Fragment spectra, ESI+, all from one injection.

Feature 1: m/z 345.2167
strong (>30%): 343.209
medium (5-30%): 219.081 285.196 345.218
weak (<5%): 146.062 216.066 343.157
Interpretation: Tentative composition C20H29N2O3+. A better scan would help confirm this. Some main peaks are unassigned, so the spectrum may be mixed. Retention 291 s.

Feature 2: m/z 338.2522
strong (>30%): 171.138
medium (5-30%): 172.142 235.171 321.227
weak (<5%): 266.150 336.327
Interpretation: Tentative composition C16H36NO6+. Another ion of the same compound would help confirm this. Retention 292 s.
Fragment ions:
  321.227 C16H33O6+
  171.138 C10H19O2+

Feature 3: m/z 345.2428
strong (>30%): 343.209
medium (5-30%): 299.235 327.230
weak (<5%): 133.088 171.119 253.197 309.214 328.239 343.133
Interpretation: Composition C22H33O3+; not identified further. Some main peaks are unassigned, so the spectrum may be mixed. Retention 293 s.

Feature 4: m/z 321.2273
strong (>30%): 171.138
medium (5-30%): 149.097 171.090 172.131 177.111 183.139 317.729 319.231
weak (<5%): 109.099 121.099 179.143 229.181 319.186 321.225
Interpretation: Tentative composition C16H33O6+. Retention 293 s.
Fragment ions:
  321.225 C16H33O6+ (precursor)
  177.111 C8H17O4+
  171.138 C10H19O2+
Structure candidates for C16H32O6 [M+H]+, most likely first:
  0.29 2-[2-[2-(2-hydroxyethoxy)ethoxy]ethoxy]ethyl octanoate, CCCCCCCC(=O)OCCOCCOCCOCCO
  0.12 CCCCC(CC)C(=O)OCCOCCOCCOCCO
  0.03 CCC(CC)CCC(=O)OCCOCCOCCOCCO
  0.56 not listed

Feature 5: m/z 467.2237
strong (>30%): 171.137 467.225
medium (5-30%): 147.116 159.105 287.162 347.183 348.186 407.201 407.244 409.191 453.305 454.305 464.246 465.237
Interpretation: Tentative composition C22H36NaO9+. A better scan would help confirm this. Retention 296 s.

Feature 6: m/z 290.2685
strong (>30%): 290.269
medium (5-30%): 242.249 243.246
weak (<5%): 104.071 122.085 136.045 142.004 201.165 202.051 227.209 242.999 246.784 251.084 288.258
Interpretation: Tentative composition C16H36NO3+. A better scan would help confirm this. Retention 299 s.

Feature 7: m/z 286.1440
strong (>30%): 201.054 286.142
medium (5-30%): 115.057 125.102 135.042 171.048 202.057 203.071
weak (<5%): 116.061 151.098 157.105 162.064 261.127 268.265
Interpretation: Composition C17H20NO3+; not identified further. Likely class: Benzodioxoles. A better scan would help confirm this. Retention 299 s.
Fragment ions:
  286.142 C17H20NO3+ (precursor)
  203.071 C12H11O3+
  201.054 C12H9O3+

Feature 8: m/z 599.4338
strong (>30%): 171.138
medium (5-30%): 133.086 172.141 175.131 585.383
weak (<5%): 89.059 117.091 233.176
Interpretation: [M+H]+ of C30H62O11; a weak lead is PPG (10), CC(O)COC(C)COC(C)COC(C)COC(C)COC(C)COC(C)COC(C)COC(C)COC(C)CO or something close to it. A better scan would help confirm this. Retention 300 s.
Fragment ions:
  171.138 C10H19O2+
  133.086 C6H13O3+
  117.091 C6H13O2+
Structure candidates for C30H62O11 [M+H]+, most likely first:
  0.42 PPG (10), CC(O)COC(C)COC(C)COC(C)COC(C)COC(C)COC(C)COC(C)COC(C)COC(C)CO
  0.14 CC(O)COC(C)COC(C)COC(C)COC(C)COCC(C)OCC(C)OCC(C)OCC(C)OCC(C)O
  0.44 not listed

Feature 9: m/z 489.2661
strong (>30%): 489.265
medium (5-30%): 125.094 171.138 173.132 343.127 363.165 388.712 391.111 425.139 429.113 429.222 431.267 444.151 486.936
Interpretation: Tentative composition C22H42NaO10+. A better scan would help confirm this. Retention 301 s.

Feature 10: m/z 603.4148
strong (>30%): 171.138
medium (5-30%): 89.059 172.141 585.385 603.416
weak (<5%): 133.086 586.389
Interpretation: Formula candidates: C30H59N4O6S+ (score 0.13, explains 76%). Fragments with one fitting formula: 171.138 C10H19O2+, 89.059 C4H9O2+. Retention 301 s.

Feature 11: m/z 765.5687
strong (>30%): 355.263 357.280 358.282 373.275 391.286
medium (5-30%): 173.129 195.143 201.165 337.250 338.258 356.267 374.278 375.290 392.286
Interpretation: C48H77O7+; most likely C48H76O7 as [M+H]+. No structure assigned. Retention 302 s.
Fragment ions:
  375.290 C24H39O3+
  373.275 C24H37O3+
  357.280 C24H37O2+
  355.263 C24H35O2+
  337.250 C24H33O+
Structure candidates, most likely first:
  0.26 CC(CCC(=O)OC1CCC2(C)C(C1)CC(O)C1C2CCC2(C)C(C(C)CCC(=O)O)CCC12)C1CCC2C3C(=O)CC4CC(O)CCC4(C)C3CCC12C as [M+H]+
  0.09 CC(CCC(=O)O)C1CCC2C3C(O)CC4CC(OC(=O)CCC(C)C5CCC6C7C(O)CC8CC(O)CCC8(C)C7CC(O)C56C)CCC4(C)C3CCC12C as [M+H-H2O]+
  0.04 CC(CCC(=O)OC1CCC2(C)C(CCC3C2CC(O)C2(C)C(C(C)CCC(=O)O)CCC32)C1)C1CCC2C3CCC4CC(O)CCC4(C)C3CC(=O)C12C as [M+H]+
  0.03 CC(CCC(=O)O)C1CCC2C3C(O)CC4CC(OC(=O)CCC(C)C5CCC6C7CCC8CC(O)CCC8(C)C7CC(=O)C56C)CCC4(C)C3CCC12C as [M+H]+ (in silico)
  0.58 not listed

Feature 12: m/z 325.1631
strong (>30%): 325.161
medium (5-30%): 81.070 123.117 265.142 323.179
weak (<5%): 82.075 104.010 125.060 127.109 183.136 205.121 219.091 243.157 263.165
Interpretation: C15H26NaO6+; most likely C15H26O6 as [M+Na]+. No structure assigned. Retention 302 s.
Fragment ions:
  325.161 C15H26NaO6+ (precursor)
  265.142 C15H21O4+
  183.136 C9H20NaO2+
  123.117 C9H15+
  81.070 C6H9+
Structure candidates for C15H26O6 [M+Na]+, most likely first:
  0.08 2,2-bis(acetyloxymethyl)heptyl acetate, CCCCCC(COC(C)=O)(COC(C)=O)COC(C)=O
  0.08 (3,6-diacetyloxy-2,4-dimethylheptyl) acetate, CC(=O)OCC(C)C(OC(C)=O)C(C)CC(C)OC(C)=O
  0.84 not listed

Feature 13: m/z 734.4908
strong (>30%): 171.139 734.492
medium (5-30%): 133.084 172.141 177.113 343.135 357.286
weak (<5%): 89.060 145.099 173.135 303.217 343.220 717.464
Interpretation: Tentative composition C34H72NO15+. Another ion of the same compound would help confirm this. Retention 303 s.

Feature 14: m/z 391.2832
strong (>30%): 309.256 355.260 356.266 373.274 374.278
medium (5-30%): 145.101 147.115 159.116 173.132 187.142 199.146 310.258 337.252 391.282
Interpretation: Composition C24H39O4+; not identified further. A better scan would help confirm this. Retention 304 s.

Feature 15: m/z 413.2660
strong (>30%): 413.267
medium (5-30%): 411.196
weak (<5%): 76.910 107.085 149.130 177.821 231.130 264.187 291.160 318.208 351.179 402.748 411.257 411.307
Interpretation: Tentative composition C24H38NaO4+. A better scan would help confirm this. Retention 308 s.

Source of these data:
Sample origin: Homo sapiens
Instrument: maXis
Study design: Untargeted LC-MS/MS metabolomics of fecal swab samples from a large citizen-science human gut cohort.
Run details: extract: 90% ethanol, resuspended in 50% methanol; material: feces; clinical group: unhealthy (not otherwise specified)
Title: AmericanGut3K dataset
Repository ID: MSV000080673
